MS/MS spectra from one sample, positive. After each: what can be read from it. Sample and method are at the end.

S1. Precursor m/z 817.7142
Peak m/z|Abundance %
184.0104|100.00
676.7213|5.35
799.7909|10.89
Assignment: Best ion formula, uncertain: C47H98N2O6P+. A better scan would help confirm this. Observed at 3925 s.

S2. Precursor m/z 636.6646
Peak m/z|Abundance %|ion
268.3002|100.00|C18H38N+
286.3106|17.70|C18H40NO+
368.3892|31.57|C24H50NO+
618.6554|57.37|C42H84NO+ (loss of H2O)
Assignment: [M+H]+ of C42H85NO2; a weak lead is N-[(2S,3R)-3-hydroxyoctadecan-2-yl]tetracosanamide, CCCCCCCCCCCCCCCCCCCCCCCC(=O)NC(C)C(O)CCCCCCCCCCCCCCC or something close to it. Observed at 4022 s.
Possible structures for C42H85NO2 [M+H]+ (probability): 0.53 N-[(2S,3R)-3-hydroxyoctadecan-2-yl]tetracosanamide, CCCCCCCCCCCCCCCCCCCCCCCC(=O)NC(C)C(O)CCCCCCCCCCCCCCC | 0.05 N-(1-hydroxyoctadecan-2-yl)tetracosanamide, CCCCCCCCCCCCCCCCCCCCCCCC(=O)NC(CO)CCCCCCCCCCCCCCCC | 0.42 other

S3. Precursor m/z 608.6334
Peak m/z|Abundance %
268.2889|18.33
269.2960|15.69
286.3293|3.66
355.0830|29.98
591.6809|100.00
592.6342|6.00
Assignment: Best ion formula, uncertain: C40H82NO2+. Some main peaks are unassigned, so the spectrum may be mixed. Observed at 3945 s.

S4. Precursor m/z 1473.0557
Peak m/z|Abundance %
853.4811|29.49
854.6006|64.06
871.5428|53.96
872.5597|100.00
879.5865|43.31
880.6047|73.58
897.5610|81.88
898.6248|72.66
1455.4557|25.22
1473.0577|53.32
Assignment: Best ion formula, uncertain: C81H152NO17P2+. A better scan would help confirm this. Some main peaks are unassigned, so the spectrum may be mixed. Observed at 4024 s.

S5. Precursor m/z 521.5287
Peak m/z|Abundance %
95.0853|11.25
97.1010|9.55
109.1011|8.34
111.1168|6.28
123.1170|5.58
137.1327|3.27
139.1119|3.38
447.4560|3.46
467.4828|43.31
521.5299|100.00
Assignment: Reads as inorganic or metal-containing ion. A better scan would help confirm this. Observed at 4006 s.

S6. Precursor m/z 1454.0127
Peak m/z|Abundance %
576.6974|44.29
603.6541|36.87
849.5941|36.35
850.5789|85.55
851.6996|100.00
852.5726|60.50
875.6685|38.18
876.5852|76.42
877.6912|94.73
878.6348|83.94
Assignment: Best ion formula, uncertain: C81H147O17P2+. Another ion of the same compound would help confirm this. Some main peaks are unassigned, so the spectrum may be mixed. Observed at 3963 s.

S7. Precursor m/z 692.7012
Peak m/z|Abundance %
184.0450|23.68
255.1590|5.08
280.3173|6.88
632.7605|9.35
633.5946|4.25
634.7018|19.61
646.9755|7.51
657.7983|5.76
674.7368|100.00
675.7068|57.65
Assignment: Reads as inorganic or metal-containing ion. Observed at 3958 s.

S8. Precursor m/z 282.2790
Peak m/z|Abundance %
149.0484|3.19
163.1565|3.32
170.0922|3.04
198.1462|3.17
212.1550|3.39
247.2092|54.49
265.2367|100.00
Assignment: Best ion formula, uncertain: C18H36NO+. Some main peaks are unassigned, so the spectrum may be mixed. Observed at 4014 s.

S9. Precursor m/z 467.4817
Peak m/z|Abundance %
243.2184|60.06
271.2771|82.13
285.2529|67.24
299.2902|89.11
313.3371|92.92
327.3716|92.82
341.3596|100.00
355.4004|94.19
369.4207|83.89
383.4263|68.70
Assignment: Best ion formula, uncertain: C31H63O2+. A better scan would help confirm this. Some main peaks are unassigned, so the spectrum may be mixed. Observed at 4008 s.

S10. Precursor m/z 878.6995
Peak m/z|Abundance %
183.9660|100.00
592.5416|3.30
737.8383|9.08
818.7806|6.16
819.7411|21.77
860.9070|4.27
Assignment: Best ion formula, uncertain: C52H97NO7P+. A better scan would help confirm this. Observed at 3942 s.

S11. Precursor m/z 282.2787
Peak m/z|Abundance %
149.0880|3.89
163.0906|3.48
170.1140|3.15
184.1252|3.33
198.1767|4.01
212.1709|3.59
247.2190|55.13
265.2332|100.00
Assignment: Best ion formula, uncertain: C18H36NO+. A better scan would help confirm this. Some main peaks are unassigned, so the spectrum may be mixed. Observed at 3948 s.

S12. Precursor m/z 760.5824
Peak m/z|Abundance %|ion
183.9761|100.00|
281.0467|3.89|
392.3526|7.86|C25H46NO2+
420.4424|4.90|
431.2015|3.92|
448.4326|11.48|
505.1313|5.54|
619.7188|6.85|
741.8305|3.26|
742.7581|9.78|
Assignment: Tentatively the lipid PC 34:1 (C42H83NO8P, [M]+). A better scan would help confirm this. Observed at 3951 s.

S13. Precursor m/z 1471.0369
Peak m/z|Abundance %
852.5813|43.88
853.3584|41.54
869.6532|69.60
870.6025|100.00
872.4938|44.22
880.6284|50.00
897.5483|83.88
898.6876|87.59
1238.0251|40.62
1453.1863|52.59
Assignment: Best ion formula, uncertain: C81H150NO17P2+. Some main peaks are unassigned, so the spectrum may be mixed. Observed at 3960 s.

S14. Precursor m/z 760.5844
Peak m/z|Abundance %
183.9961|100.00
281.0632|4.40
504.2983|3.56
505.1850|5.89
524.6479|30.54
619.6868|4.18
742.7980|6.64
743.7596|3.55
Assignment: Best ion formula, uncertain: C42H83NO8P+. A better scan would help confirm this. Observed at 4016 s.

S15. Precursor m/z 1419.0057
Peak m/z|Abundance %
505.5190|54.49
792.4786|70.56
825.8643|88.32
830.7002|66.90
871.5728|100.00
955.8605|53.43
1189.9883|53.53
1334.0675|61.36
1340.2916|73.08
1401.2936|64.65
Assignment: Best ion formula, uncertain: C77H146NO17P2+. Some main peaks are unassigned, so the spectrum may be mixed. Observed at 3941 s.

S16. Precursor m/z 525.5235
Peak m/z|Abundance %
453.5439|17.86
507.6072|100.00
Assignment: Best ion formula, uncertain: C34H69O3+. Another ion of the same compound would help confirm this. Some main peaks are unassigned, so the spectrum may be mixed. Observed at 3955 s.

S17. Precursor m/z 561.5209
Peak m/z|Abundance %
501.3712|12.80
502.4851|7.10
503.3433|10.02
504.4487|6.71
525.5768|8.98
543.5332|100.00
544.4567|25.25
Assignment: Best ion formula, uncertain: C35H70NaO3+. Another ion of the same compound would help confirm this. Observed at 4010 s.

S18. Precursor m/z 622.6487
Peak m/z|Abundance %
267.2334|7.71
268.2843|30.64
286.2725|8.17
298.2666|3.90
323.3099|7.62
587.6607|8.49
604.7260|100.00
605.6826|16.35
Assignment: Ion formula C41H84NO2+; adduct and structure open. A better scan would help confirm this. Some main peaks are unassigned, so the spectrum may be mixed. Observed at 3989 s.

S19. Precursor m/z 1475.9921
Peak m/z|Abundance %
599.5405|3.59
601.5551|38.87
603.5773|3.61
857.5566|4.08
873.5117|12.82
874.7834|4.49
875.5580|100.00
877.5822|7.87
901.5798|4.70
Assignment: Best ion formula, uncertain: C81H146NaO17P2+. A better scan would help confirm this. Some main peaks are unassigned, so the spectrum may be mixed. Observed at 3973 s.

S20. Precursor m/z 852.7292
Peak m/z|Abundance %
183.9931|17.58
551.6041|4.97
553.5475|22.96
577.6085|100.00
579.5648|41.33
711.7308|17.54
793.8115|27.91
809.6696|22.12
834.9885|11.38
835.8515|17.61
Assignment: Best ion formula, uncertain: C51H98NO8+. A better scan would help confirm this. Observed at 4028 s.

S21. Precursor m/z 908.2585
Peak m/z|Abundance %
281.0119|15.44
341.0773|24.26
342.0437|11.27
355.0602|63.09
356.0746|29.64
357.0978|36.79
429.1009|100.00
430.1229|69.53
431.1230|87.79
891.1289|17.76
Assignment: Reads as siloxane background ion. A better scan would help confirm this. Observed at 3990 s.

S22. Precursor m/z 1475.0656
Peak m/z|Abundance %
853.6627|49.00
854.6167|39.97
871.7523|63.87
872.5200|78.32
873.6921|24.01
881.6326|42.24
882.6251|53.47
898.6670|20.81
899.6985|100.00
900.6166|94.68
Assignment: Best ion formula, uncertain: C81H152NO17P2+. The selected precursor is its M+2 isotope peak. Observed at 4018 s.

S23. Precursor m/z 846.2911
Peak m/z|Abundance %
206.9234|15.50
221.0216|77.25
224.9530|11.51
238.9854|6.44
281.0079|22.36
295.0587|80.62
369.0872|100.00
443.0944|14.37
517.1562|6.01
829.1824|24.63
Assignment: Reads as siloxane background ion. A better scan would help confirm this. Observed at 3992 s.

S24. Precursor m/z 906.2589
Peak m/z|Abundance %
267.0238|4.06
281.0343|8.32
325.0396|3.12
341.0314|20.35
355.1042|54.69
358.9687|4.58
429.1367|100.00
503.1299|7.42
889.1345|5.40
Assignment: Reads as siloxane background ion. A better scan would help confirm this. Observed at 3988 s.

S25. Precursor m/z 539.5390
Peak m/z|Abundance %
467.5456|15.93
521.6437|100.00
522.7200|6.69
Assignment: Reads as inorganic or metal-containing ion. Observed at 4009 s.

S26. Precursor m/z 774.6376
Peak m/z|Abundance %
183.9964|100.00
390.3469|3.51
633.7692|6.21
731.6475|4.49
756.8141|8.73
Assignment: Best ion formula, uncertain: C44H89NO7P+. A better scan would help confirm this. Observed at 3980 s.

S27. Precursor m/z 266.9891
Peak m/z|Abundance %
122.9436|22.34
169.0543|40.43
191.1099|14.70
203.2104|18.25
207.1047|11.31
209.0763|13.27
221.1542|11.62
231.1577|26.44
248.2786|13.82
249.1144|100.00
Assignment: Reads as inorganic or metal-containing ion. A better scan would help confirm this. Observed at 3935 s.

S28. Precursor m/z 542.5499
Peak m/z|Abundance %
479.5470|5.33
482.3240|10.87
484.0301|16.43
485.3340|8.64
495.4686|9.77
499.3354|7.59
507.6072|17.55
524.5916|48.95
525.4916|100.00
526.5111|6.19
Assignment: Best ion formula, uncertain: C34H72NO3+. A better scan would help confirm this. Some main peaks are unassigned, so the spectrum may be mixed. Observed at 3956 s.

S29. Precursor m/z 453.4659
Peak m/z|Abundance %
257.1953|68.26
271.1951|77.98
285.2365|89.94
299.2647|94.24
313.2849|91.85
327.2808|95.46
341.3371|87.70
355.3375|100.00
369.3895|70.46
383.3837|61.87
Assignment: Best ion formula, uncertain: C30H61O2+. Some main peaks are unassigned, so the spectrum may be mixed. Observed at 3954 s.

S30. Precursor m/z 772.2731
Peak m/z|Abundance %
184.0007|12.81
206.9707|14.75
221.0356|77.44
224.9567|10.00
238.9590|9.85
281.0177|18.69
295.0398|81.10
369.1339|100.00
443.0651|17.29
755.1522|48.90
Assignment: Reads as siloxane background ion. A better scan would help confirm this. Observed at 3925 s.

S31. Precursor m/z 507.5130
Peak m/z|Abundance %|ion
95.0854|44.07|C7H11+
97.1010|31.30|C7H13+
109.1012|33.45|C8H13+
111.1168|18.80|C8H15+
123.1170|20.08|C9H15+
135.1171|12.24|C10H15+
149.1327|13.17|C11H17+
453.4669|79.30|C30H61O2+ (loss of C4H6)
454.4709|22.74|
507.5140|100.00|C34H67O2+ (precursor)
Assignment: Best ion formula, uncertain: C34H67O2+. Observed at 3949 s.

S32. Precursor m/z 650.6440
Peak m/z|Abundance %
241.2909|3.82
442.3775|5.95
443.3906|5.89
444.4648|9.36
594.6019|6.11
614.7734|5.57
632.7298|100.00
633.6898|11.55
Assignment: Reads as inorganic or metal-containing ion. Observed at 3940 s.

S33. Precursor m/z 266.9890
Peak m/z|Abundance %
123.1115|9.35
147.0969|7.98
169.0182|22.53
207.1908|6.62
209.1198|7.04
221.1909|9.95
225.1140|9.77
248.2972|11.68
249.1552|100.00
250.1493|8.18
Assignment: Reads as inorganic or metal-containing ion. A better scan would help confirm this. Observed at 4000 s.

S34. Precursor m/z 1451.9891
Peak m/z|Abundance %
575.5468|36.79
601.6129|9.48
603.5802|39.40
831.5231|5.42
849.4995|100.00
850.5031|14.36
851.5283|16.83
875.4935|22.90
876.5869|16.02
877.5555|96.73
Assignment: Best ion formula, uncertain: C79H146NaO17P2+. A better scan would help confirm this. Some main peaks are unassigned, so the spectrum may be mixed. Observed at 4005 s.

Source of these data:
Sample origin: Homo sapiens
Mass spectrometer: LTQ Orbitrap Velos
Preparation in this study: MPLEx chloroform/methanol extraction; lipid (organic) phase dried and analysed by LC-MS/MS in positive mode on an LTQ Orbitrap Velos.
This injection: time: 12 hours; method: lipidomics, positive mode; material: Calu-3 2B4 cells; treatment: icMERS-CoV infection
Data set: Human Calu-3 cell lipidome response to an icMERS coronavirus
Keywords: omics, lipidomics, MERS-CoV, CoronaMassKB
